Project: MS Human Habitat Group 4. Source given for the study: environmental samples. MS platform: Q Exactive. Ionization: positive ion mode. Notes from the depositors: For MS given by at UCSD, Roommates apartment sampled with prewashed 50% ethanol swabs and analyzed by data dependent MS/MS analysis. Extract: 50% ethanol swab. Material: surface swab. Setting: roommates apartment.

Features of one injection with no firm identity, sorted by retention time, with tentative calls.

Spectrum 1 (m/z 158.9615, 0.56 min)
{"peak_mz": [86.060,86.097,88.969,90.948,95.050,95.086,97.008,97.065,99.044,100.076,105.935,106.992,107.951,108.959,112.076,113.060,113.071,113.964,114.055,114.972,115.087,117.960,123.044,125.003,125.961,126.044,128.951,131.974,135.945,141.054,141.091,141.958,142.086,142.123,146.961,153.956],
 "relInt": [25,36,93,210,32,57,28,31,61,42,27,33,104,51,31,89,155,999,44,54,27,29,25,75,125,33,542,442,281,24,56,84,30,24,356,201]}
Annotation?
Reads as inorganic or metal-containing ion. (p = 0.80)

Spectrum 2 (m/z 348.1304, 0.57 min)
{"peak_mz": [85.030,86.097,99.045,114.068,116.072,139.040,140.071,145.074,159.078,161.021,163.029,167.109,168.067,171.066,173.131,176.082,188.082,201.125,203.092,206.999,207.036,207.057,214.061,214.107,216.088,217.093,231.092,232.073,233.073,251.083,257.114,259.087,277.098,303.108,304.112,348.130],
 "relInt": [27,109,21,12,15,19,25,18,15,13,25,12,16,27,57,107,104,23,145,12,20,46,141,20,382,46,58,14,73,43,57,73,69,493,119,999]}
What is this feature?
[M+H]+ of C15H17N5O5; probably Kinetin Riboside, OCC1OC(n2cnc3c(NCc4ccco4)ncnc32)C(O)C1O or a near isomer. (p = 0.90).
Chance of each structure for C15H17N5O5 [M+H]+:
- Kinetin Riboside, OCC1OC(n2cnc3c(NCc4ccco4)ncnc32)C(O)C1O 0.47
- CC#Cc1nc(N)c2c(C(N)=O)cn(C3OC(CO)C(O)C3O)c2n1 0.06
- not listed 0.47
Peak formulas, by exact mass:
- 348.130 C15H18N5O5+ (precursor)
- 303.108 C14H15N4O4+ loss of CH3NO
- 216.088 C10H10N5O+
- 214.061 C11H8N3O2+
- 188.082 C10H10N3O+
- 176.082 C9H10N3O+
- 171.066 C9H7N4+
- 140.071 C7H10NO2+
- 99.045 C5H7O2+
- 86.097 C5H12N+

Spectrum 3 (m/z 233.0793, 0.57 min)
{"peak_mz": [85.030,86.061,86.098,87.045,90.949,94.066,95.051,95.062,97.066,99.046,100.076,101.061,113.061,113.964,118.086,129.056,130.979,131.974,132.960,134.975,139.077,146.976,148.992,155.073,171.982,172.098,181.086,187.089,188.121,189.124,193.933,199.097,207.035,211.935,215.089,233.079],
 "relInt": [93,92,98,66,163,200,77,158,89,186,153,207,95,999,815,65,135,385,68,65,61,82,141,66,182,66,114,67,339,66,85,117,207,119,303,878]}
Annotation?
Ion formula probably C11H14NaO4+. This ion alone may not settle the call. Some main peaks are unassigned, so the spectrum may be mixed.

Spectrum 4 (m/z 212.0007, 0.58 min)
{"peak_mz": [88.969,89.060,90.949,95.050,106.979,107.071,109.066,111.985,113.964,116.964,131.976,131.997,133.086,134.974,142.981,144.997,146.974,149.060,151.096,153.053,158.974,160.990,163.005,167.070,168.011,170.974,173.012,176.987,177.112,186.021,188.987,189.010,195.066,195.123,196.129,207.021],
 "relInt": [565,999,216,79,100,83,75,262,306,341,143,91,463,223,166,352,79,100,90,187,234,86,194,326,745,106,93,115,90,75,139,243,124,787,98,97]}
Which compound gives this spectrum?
Likely iron adduct ion: FeC7H10NO3+. A better scan would help confirm this. (p = 0.91)

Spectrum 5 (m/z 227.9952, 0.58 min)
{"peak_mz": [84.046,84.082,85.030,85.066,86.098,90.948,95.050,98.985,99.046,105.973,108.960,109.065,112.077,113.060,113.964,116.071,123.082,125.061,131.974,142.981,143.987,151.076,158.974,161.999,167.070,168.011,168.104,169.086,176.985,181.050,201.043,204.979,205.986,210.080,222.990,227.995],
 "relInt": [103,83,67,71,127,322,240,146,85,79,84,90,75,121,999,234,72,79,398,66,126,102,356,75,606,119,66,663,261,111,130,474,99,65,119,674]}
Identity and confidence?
Likely iron adduct ion: FeC7H10NO4+. (p = 0.77)

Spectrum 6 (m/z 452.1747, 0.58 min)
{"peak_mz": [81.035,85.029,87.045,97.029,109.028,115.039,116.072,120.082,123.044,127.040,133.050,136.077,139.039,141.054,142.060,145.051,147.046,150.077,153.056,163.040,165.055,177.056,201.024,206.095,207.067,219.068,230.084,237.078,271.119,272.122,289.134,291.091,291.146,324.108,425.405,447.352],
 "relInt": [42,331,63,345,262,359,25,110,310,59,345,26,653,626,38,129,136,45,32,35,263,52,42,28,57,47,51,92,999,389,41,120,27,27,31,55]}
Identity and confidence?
[M+NH4]+ of C18H26O12; a weak lead is COc1cc(OC2OC(COC3OCC(O)(CO)C3O)C(O)C(O)C2O)ccc1O or something close to it. (p = 0.51).
Peak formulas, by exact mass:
- 271.119 C13H19O6+
- 201.024 C4H9O9+
- 165.055 C9H9O3+
- 141.054 C7H9O3+
- 139.039 C7H7O3+
- 133.050 C5H9O4+
- 127.040 C6H7O3+
- 123.044 C7H7O2+
- 115.039 C5H7O3+
- 109.028 C6H5O2+
- 97.029 C5H5O2+
- 85.029 C4H5O2+

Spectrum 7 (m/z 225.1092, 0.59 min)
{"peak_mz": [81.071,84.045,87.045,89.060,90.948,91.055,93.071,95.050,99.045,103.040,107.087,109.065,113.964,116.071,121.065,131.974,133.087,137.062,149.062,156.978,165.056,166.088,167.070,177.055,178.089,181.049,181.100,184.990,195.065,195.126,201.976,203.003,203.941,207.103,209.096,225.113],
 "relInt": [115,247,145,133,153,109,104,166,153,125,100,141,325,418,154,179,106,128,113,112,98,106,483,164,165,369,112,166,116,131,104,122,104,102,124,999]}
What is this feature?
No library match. Formula: undetermined. Low-mass fragments fit 116.071 C5H10NO2+, 89.060 C4H9O2+.

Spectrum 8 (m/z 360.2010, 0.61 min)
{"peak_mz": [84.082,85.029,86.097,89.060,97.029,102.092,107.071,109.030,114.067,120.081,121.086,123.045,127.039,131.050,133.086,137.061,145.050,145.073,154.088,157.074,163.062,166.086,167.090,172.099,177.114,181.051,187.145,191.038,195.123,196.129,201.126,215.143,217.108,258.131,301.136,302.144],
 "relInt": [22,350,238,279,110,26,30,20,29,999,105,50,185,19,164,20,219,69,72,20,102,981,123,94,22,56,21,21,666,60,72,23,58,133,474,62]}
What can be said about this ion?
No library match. Tentative formulas, best first: C17H30NO7+, score 0.60. Under C17H30NO7+: fragments: 217.108 C10H17O5+, 195.123 C8H19O5+, 166.086 C9H12NO2+, 145.050 C6H9O4+, 127.039 C6H7O3+, 123.045 C7H7O2+, 97.029 C5H5O2+, 89.060 C4H9O2+, 85.029 C4H5O2+.

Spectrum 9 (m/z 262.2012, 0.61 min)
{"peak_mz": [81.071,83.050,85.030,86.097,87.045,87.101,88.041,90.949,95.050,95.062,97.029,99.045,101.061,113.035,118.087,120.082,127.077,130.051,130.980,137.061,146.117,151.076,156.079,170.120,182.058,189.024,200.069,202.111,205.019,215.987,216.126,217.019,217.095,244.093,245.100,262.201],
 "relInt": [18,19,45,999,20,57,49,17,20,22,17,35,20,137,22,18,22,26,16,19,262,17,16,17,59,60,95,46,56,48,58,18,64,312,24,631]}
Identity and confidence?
Ion C13H28NO4+, likely [M+H]+ of C13H27NO4; structure open. (p = 0.72).
Peak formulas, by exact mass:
- 262.201 C13H28NO4+ (precursor)
- 146.117 C7H16NO2+
- 86.097 C5H12N+

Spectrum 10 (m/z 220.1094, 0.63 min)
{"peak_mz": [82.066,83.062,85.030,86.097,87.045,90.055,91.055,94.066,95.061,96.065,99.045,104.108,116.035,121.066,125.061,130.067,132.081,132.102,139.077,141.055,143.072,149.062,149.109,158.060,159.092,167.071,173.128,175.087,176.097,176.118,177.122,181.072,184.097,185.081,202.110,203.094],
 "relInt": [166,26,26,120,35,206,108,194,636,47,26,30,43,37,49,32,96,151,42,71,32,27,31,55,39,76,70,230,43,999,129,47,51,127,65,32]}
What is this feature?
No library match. Formula: undetermined. Low-mass fragments fit 141.055 C7H9O3+, 132.102 C6H14NO2+, 132.081 C9H10N+, 95.061 C5H7N2+, 94.066 C6H8N+, 91.055 C7H7+, 90.055 C3H8NO2+, 86.097 C5H12N+, 82.066 C5H8N+.

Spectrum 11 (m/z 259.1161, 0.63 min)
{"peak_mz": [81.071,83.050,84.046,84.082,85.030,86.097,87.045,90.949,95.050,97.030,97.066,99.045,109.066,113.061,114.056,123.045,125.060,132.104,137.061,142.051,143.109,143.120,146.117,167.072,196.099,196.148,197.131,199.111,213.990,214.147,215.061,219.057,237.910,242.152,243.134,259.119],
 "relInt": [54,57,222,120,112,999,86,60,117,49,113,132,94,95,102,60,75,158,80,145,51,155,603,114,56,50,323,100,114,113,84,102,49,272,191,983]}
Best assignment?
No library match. Formula: undetermined. Low-mass fragments fit 86.097 C5H12N+.

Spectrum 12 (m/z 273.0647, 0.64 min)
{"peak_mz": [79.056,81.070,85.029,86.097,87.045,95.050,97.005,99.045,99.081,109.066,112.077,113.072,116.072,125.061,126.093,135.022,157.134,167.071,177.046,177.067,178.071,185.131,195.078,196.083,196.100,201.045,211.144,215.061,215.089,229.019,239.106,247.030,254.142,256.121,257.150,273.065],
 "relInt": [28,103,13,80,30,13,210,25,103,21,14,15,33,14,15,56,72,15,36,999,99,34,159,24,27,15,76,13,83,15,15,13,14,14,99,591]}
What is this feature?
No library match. Formula: undetermined. Low-mass fragments fit 99.081 C6H11O+, 86.097 C5H12N+, 81.070 C6H9+.

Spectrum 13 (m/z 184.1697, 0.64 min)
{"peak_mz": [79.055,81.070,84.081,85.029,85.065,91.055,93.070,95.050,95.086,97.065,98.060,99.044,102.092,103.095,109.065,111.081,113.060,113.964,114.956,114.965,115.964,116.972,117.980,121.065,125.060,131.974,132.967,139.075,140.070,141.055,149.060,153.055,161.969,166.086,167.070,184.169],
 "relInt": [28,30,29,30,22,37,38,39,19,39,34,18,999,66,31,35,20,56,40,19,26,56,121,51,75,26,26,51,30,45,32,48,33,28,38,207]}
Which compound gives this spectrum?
Ion C11H22NO+, likely [M+H]+ of C11H21NO; structure open. (p = 0.75).
Peak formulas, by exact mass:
- 184.169 C11H22NO+ (precursor)
- 102.092 C5H12NO+ loss of C6H10

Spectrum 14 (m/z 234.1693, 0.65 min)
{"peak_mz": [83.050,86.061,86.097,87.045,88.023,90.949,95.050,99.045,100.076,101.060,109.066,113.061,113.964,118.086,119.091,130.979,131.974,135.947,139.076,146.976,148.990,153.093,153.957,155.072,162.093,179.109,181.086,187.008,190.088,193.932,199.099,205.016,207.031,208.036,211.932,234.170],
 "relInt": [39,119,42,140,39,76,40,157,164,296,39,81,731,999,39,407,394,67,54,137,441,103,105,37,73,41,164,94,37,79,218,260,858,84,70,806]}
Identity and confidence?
Ion formula probably C11H24NO4+. A better scan would help confirm this. Some main peaks are unassigned, so the spectrum may be mixed.

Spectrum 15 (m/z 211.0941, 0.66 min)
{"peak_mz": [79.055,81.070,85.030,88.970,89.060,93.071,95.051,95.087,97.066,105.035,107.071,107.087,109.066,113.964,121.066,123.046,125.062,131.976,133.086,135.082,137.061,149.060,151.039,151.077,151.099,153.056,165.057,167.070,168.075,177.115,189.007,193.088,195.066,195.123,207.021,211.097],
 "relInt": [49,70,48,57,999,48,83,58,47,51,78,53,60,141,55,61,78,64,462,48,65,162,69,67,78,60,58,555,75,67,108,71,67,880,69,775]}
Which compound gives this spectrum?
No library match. Formula: undetermined. Low-mass fragments fit 107.071 C4H11O3+, 89.060 C4H9O2+, 81.070 C6H9+.

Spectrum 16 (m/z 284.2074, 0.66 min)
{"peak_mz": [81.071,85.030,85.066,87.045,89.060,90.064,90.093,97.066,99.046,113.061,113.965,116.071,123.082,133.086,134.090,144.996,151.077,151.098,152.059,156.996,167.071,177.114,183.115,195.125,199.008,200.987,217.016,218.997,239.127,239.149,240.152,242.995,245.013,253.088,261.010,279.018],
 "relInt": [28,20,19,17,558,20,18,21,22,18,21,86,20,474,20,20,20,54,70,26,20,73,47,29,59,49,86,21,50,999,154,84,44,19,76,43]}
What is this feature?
Ion formula probably C12H30NO6+. A better scan would help confirm this. (p = 0.73).
Peak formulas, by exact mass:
- 239.149 C10H23O6+ loss of C2H7N
- 89.060 C4H9O2+
